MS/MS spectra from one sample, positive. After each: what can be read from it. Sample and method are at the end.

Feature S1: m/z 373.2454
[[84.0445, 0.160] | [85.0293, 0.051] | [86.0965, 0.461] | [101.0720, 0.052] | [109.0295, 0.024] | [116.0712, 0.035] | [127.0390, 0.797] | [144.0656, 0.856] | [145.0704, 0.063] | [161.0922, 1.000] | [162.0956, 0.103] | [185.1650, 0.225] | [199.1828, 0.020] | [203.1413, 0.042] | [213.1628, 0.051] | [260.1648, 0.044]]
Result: Likely formula C17H32N4O5 ([M+H]+, ion C17H33N4O5+). Elutes at 92 s.
Annotated peaks: 84.0445 C4H6NO+ | 85.0293 C4H5O2+ | 86.0965 C5H12N+ | 127.0390 C6H7O3+ | 144.0656 C6H10NO3+ | 161.0922 C6H13N2O3+ | 185.1650 C10H21N2O+ | 260.1648 C16H22NO2+

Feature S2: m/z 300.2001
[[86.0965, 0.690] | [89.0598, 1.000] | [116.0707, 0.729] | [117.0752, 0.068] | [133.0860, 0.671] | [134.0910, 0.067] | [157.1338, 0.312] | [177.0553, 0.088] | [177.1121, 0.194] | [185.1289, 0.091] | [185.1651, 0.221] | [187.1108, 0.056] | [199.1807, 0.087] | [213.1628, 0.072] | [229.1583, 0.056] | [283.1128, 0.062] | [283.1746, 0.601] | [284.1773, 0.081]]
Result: Best ion formula, uncertain: C12H30NO7+. This scan alone may not settle the call. Elutes at 93 s.
Annotated peaks: 89.0598 C4H9O2+ | 133.0860 C6H13O3+ | 283.1746 C12H27O7+

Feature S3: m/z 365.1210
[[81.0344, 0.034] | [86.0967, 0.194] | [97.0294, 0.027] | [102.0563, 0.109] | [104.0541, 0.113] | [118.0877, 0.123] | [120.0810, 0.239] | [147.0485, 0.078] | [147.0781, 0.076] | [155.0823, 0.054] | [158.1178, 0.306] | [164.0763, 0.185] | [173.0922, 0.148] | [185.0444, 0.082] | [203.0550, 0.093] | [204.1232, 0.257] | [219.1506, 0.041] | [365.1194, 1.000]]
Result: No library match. No confident formula. Small ions: 120.0810 C8H10N+, 97.0294 C5H5O2+, 86.0967 C5H12N+, 81.0344 C5H5O+. Elutes at 93 s.

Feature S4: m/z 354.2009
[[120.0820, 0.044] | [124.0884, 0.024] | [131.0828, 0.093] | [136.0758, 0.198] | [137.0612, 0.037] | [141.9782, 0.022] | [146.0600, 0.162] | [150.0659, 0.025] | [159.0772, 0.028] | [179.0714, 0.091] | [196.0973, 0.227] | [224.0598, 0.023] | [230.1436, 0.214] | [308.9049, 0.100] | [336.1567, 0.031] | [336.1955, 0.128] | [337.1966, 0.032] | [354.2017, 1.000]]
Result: Likely formula C15H29N3O5 ([M+Na]+, ion C15H29N3NaO5+). Another ion of the same compound would help confirm this. Elutes at 93 s.
Annotated peaks: 136.0758 C8H10NO+ | 141.9782 C4NO5+ | 146.0600 C9H8NO+ | 150.0659 C7H8N3O+ | 179.0714 C10H11O3+ | 196.0973 C10H14NO3+ | 354.2017 C15H29N3NaO5+ (precursor)

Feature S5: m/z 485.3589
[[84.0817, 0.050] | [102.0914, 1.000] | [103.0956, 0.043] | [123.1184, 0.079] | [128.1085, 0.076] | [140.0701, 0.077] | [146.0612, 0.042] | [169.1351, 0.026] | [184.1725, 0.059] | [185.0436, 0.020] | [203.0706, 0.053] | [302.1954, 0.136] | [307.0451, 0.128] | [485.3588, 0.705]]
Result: Tentatively CC1(C)CC(OC(=O)CCC(=O)OC2CC(C)(C)N(CCO)C(C)(C)C2)CC(C)(C)N1CCO (C26H48N2O6, [M+H]+). Elutes at 94 s.
Chance of each structure for C26H48N2O6 [M+H]+: CC1(C)CC(OC(=O)CCC(=O)OC2CC(C)(C)N(CCO)C(C)(C)C2)CC(C)(C)N1CCO: 70% | CCON1C(C)(C)CC(OC(=O)CCC(=O)OC2CC(C)(C)N(OCC)C(C)(C)C2)CC1(C)C: 4% | not listed: 26%
Annotated peaks: 84.0817 C5H10N+ | 102.0914 C5H12NO+ | 140.0701 C7H10NO2+ | 203.0706 C12H11O3+ | 302.1954 C15H28NO5+ | 485.3588 C26H49N2O6+ (precursor)

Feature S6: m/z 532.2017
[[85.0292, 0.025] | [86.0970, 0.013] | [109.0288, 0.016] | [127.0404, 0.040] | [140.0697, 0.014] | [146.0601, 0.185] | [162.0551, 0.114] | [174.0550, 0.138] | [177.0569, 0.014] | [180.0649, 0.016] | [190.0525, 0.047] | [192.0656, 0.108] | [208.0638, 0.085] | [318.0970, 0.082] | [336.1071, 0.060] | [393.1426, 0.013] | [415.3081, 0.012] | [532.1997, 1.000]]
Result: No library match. No confident formula. Small ions: 109.0288 C6H5O2+, 86.0970 C5H12N+, 85.0292 C4H5O2+. Elutes at 95 s.

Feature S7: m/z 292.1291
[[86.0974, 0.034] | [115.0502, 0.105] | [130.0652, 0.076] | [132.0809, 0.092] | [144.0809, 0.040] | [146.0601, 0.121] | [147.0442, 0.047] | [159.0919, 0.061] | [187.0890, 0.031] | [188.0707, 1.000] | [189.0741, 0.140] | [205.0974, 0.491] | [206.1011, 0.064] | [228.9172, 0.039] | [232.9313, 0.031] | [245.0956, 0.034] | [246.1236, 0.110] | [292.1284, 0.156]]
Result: Likely NC(CO)C(=O)NC(Cc1c[nH]c2ccccc12)C(=O)O or a close isomer (C14H17N3O4, [M+H]+). Likely class: Carboxylic acids and derivatives. Elutes at 96 s.
Chance of each structure for C14H17N3O4 [M+H]+: NC(CO)C(=O)NC(Cc1c[nH]c2ccccc12)C(=O)O: 72% | not listed: 28%
Annotated peaks: 115.0502 C4H7N2O2+ | 130.0652 C9H8N+ | 132.0809 C9H10N+ | 144.0809 C10H10N+ | 146.0601 C9H8NO+ | 147.0442 C9H7O2+ | 159.0919 C10H11N2+ | 188.0707 C11H10NO2+ | 205.0974 C11H13N2O2+ | 246.1236 C13H16N3O2+ | 292.1284 C14H18N3O4+ (precursor)

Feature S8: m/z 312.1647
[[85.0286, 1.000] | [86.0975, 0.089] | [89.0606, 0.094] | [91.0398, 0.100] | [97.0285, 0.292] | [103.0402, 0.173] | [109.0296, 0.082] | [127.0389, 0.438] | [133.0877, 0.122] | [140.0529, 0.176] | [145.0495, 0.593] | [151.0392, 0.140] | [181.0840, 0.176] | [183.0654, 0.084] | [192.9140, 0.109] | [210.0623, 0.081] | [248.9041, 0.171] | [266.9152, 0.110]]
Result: Best ion formula, uncertain: C12H26NO8+. Another ion of the same compound would help confirm this. Elutes at 97 s.
Annotated peaks: 85.0286 C4H5O2+ | 89.0606 C4H9O2+ | 91.0398 C3H7O3+ | 97.0285 C5H5O2+ | 127.0389 C6H7O3+ | 145.0495 C6H9O4+ | 151.0392 C8H7O3+ | 183.0654 C9H11O4+

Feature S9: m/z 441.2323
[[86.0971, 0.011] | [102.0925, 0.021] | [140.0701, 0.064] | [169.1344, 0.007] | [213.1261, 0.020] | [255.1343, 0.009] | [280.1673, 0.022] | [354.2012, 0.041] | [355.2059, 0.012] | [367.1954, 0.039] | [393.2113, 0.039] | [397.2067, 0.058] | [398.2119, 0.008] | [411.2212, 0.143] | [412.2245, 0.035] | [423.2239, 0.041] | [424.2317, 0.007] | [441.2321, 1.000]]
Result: Best ion formula, uncertain: C18H34N4NaO7+. Another ion of the same compound would help confirm this. Elutes at 97 s.
Annotated peaks: 86.0971 C5H12N+ | 140.0701 C7H10NO2+ | 169.1344 C9H17N2O+ | 367.1954 C15H28N4NaO5+ | 393.2113 C17H30N4NaO5+ | 411.2212 C17H32N4NaO6+ | 423.2239 C18H32N4NaO6+ | 441.2321 C18H34N4NaO7+ (precursor)

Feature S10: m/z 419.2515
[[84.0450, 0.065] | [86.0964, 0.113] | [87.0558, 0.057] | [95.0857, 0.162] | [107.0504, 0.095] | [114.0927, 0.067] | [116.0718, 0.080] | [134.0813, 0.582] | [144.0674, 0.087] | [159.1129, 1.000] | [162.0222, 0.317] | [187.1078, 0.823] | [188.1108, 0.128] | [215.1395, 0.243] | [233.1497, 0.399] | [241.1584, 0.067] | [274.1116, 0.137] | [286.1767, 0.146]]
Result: Best ion formula, uncertain: C18H35N4O7+. Elutes at 97 s.
Annotated peaks: 84.0450 C4H6NO+ | 86.0964 C5H12N+ | 87.0558 C3H7N2O+ | 95.0857 C7H11+ | 134.0813 C5H12NO3+ | 159.1129 C7H15N2O2+ | 187.1078 C8H15N2O3+ | 215.1395 C10H19N2O3+ | 233.1497 C10H21N2O4+ | 286.1767 C13H24N3O4+

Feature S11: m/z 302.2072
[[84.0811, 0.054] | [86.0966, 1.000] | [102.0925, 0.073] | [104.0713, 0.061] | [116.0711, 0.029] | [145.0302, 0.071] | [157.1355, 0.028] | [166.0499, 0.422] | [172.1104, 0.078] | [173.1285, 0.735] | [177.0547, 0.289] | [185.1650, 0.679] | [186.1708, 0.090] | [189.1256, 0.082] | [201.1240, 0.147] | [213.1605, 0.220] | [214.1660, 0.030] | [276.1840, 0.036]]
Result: Likely formula C14H27N3O4 ([M+H]+, ion C14H28N3O4+). This scan alone may not settle the call. Elutes at 99 s.
Chance of each structure for C14H27N3O4 [M+H]+: Ala-Leu-Val, CC(C)CC(NC(=O)C(C)N)C(=O)NC(C(=O)O)C(C)C: 13% | Ala-Ile-Val, CCC(C)C(NC(=O)C(C)N)C(=O)NC(C(=O)O)C(C)C: 7% | not listed: 80%
Annotated peaks: 84.0811 C5H10N+ | 86.0966 C5H12N+ | 104.0713 C4H10NO2+ | 166.0499 C8H8NO3+ | 173.1285 C8H17N2O2+ | 185.1650 C10H21N2O+ | 201.1240 C9H17N2O3+ | 213.1605 C11H21N2O2+

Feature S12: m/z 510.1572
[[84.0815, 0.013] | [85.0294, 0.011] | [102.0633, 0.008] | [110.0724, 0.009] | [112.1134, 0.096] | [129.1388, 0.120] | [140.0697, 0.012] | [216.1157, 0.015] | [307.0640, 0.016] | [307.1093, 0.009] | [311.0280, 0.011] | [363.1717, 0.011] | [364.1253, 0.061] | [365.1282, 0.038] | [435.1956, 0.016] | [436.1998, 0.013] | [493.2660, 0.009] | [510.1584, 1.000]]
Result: The ion is C21H29NNaO12+. Another ion of the same compound would help confirm this. Elutes at 99 s.

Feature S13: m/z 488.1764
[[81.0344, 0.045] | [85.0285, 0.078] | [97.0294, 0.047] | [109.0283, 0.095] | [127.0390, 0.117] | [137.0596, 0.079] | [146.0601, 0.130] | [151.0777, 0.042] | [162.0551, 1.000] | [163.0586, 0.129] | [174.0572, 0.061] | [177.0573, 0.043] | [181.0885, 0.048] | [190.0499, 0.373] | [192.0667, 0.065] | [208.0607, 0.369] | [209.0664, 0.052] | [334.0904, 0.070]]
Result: Likely formula C21H29NO12 ([M+H]+, ion C21H30NO12+). Elutes at 100 s.
Annotated peaks: 81.0344 C5H5O+ | 85.0285 C4H5O2+ | 97.0294 C5H5O2+ | 109.0283 C6H5O2+ | 127.0390 C6H7O3+ | 137.0596 C8H9O2+ | 146.0601 C9H8NO+ | 162.0551 C9H8NO2+ | 190.0499 C10H8NO3+ | 192.0667 C10H10NO3+ | 208.0607 C10H10NO4+

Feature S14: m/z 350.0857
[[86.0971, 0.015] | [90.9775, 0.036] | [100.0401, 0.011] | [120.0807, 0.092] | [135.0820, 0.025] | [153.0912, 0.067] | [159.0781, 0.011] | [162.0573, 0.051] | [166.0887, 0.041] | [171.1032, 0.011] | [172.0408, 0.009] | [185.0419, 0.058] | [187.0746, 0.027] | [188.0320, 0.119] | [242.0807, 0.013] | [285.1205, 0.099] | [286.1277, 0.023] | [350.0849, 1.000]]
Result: Likely formula C14H17NO8 ([M+Na]+, ion C14H17NNaO8+). This scan alone may not settle the call. Elutes at 101 s.
Chance of each structure for C14H17NO8 [M+Na]+: HBOA + O-Hex, O=C1Nc2ccccc2OC1OC1OC(CO)C(O)C(O)C1O: 31% | O=C1Oc2ccccc2NC1OC1OC(CO)C(O)C(O)C1O: 5% | not listed: 64%
Annotated peaks: 86.0971 C5H12N+ | 100.0401 C4H6NO2+ | 120.0807 C8H10N+ | 153.0912 C9H13O2+ | 159.0781 C9H12NaO+ | 185.0419 C6H10NaO5+ | 187.0746 C12H11O2+ | 188.0320 C8H7NNaO3+ | 350.0849 C14H17NNaO8+ (precursor)

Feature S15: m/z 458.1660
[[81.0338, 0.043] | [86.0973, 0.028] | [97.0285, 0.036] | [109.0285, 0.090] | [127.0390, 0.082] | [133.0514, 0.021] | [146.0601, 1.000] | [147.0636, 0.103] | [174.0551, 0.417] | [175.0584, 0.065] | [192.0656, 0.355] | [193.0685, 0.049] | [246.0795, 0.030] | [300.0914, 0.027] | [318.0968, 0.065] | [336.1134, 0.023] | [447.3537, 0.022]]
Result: Best ion formula, uncertain: C20H28NO11+. Elutes at 103 s.
Annotated peaks: 81.0338 C5H5O+ | 109.0285 C6H5O2+ | 127.0390 C6H7O3+ | 146.0601 C9H8NO+ | 174.0551 C10H8NO2+ | 192.0656 C10H10NO3+

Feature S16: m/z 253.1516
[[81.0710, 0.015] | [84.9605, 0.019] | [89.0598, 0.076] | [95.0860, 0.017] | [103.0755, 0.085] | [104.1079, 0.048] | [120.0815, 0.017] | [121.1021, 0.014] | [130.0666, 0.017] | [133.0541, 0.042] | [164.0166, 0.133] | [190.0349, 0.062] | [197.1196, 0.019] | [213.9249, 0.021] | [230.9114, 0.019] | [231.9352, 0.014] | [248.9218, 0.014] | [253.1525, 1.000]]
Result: Best ion formula, uncertain: C11H22N2NaO3+. Another ion of the same compound would help confirm this. Elutes at 104 s.

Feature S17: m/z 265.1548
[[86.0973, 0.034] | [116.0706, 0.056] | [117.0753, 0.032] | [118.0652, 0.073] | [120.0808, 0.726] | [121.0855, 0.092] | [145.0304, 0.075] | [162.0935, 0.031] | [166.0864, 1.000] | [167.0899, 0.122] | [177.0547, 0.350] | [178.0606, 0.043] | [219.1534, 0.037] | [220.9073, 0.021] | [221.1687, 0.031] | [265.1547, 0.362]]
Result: [M+H]+ of C14H20N2O3; a weak lead is 2-(5-aminopentanoylamino)-3-phenylpropanoic acid, NCCCCC(=O)NC(Cc1ccccc1)C(=O)O or something close to it. Likely class: Carboxylic acids and derivatives. Elutes at 105 s.
Chance of each structure for C14H20N2O3 [M+H]+: 2-(5-aminopentanoylamino)-3-phenylpropanoic acid, NCCCCC(=O)NC(Cc1ccccc1)C(=O)O: 23% | 2-(4-aminopentanoylamino)-3-phenylpropanoic acid, CC(N)CCC(=O)NC(Cc1ccccc1)C(=O)O: 11% | 2-[(4-amino-2-methylbutanoyl)amino]-3-phenylpropanoic acid, CC(CCN)C(=O)NC(Cc1ccccc1)C(=O)O: 4% | not listed: 62%
Annotated peaks: 116.0706 C5H10NO2+ | 118.0652 C8H8N+ | 120.0808 C8H10N+ | 166.0864 C9H12NO2+ | 177.0547 C10H9O3+ | 265.1547 C14H21N2O3+ (precursor)

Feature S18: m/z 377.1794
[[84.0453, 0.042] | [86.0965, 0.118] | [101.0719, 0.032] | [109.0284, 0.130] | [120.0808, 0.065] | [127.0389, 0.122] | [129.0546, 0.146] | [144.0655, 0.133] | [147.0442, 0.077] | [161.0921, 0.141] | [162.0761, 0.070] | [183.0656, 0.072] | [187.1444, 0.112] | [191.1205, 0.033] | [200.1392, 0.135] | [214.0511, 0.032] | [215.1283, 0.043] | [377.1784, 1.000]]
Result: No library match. No confident formula. Small ions: 161.0921 C6H13N2O3+, 144.0655 C6H10NO3+, 120.0808 C8H10N+, 101.0719 C4H9N2O+, 86.0965 C5H12N+, 84.0453 C4H6NO+. Elutes at 105 s.

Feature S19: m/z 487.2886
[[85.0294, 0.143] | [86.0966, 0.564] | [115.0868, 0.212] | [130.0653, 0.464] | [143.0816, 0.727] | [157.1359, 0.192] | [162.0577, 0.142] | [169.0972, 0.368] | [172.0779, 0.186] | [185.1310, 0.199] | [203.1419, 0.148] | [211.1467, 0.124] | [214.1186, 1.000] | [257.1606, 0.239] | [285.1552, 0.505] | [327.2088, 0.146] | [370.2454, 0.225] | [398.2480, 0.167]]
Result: Best ion formula, uncertain: C21H39N6O7+. Elutes at 105 s.
Annotated peaks: 85.0294 C4H5O2+ | 86.0966 C5H12N+ | 115.0868 C5H11N2O+ | 130.0653 C9H8N+ | 143.0816 C6H11N2O2+ | 169.0972 C8H13N2O2+ | 214.1186 C9H16N3O3+ | 257.1606 C11H21N4O3+ | 285.1552 C12H21N4O4+ | 370.2454 C17H32N5O4+

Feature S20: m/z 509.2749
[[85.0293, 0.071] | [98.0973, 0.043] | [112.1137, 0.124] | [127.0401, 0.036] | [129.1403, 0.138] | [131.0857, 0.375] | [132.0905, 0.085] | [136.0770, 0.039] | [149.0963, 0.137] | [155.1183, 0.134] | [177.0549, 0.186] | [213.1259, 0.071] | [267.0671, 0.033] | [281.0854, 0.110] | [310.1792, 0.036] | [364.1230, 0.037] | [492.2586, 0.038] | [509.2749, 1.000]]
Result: Likely formula C28H36N4O5 ([M+H]+, ion C28H37N4O5+). This scan alone may not settle the call. Elutes at 106 s.
Annotated peaks: 85.0293 C4H5O2+ | 98.0973 C6H12N+ | 131.0857 C10H11+ | 149.0963 C10H13O+ | 155.1183 C8H15N2O+ | 177.0549 C10H9O3+ | 213.1259 C13H15N3+• | 310.1792 C20H24NO2+ | 509.2749 C28H37N4O5+ (precursor)

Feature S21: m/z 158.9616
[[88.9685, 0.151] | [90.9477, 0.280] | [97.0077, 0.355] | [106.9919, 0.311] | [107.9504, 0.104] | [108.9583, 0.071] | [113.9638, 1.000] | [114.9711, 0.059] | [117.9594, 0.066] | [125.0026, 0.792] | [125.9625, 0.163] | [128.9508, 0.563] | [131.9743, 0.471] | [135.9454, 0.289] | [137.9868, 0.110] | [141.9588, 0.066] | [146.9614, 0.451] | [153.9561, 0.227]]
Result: Reads as inorganic or metal-containing ion. Elutes at 107 s.

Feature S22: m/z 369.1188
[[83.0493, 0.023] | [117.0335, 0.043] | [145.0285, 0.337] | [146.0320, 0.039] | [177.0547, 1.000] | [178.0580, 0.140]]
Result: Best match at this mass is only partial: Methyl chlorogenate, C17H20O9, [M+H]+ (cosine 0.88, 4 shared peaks). Tentative formulas, best first: C18H17N4O5+ 0.25. Elutes at 107 s.

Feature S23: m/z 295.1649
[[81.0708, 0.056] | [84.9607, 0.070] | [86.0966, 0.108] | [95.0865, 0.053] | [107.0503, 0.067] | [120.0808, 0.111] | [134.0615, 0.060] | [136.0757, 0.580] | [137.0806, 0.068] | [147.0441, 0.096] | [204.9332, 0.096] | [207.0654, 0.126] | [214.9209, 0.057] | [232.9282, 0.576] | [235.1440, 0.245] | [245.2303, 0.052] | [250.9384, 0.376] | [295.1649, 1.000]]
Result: Likely H-Tyr-Leu-OH, CC(C)CC(NC(=O)C(N)Cc1ccc(O)cc1)C(=O)O or a close isomer (C15H22N2O4, [M+H]+). Elutes at 108 s.

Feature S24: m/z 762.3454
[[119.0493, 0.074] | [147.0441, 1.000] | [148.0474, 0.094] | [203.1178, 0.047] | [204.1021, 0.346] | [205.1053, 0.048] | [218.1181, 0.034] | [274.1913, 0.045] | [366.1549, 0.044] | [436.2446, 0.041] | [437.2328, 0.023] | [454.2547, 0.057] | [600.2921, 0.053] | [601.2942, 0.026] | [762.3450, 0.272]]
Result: Likely formula C37H51N3O14 ([M+H]+, ion C37H52N3O14+). Elutes at 108 s.
Chance of each structure for C37H51N3O14 [M+H]+: O=C(C=Cc1ccc(OC2OC(CO)C(O)C(O)C2O)cc1)NCCCCNCCCNC(=O)C=Cc1ccc(OC2OC(CO)C(O)C(O)C2O)cc1 (in silico): 13% | not listed: 87%
Annotated peaks: 119.0493 C8H7O+ | 147.0441 C9H7O2+ | 203.1178 C12H15N2O+ | 204.1021 C12H14NO2+ | 274.1913 C16H24N3O+ | 366.1549 C18H24NO7+ | 436.2446 C22H34N3O6+ | 454.2547 C22H36N3O7+ | 600.2921 C31H42N3O9+ | 762.3450 C37H52N3O14+ (precursor)

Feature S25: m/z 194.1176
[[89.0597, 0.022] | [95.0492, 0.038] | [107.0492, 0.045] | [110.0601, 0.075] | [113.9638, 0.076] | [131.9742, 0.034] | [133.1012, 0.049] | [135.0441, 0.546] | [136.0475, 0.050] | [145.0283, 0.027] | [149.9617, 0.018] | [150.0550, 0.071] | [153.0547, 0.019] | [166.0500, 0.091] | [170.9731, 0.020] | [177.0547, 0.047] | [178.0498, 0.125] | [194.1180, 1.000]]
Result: Likely formula C11H15NO2 ([M+H]+, ion C11H16NO2+). Elutes at 108 s.
Annotated peaks: 95.0492 C6H7O+ | 107.0492 C7H7O+ | 110.0601 C6H8NO+ | 133.1012 C10H13+ | 135.0441 C8H7O2+ | 150.0550 C8H8NO2+ | 194.1180 C11H16NO2+ (precursor)

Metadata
Source: Zea mays
MS platform: Q-Exactive
Preparation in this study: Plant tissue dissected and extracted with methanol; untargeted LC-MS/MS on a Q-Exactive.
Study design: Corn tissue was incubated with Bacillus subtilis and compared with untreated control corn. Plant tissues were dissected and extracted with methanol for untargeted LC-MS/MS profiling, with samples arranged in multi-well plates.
Treatment: untreated control
Material: corn plant tissue
Extract: methanol
Dataset: Corn-Bacillus Interaction V
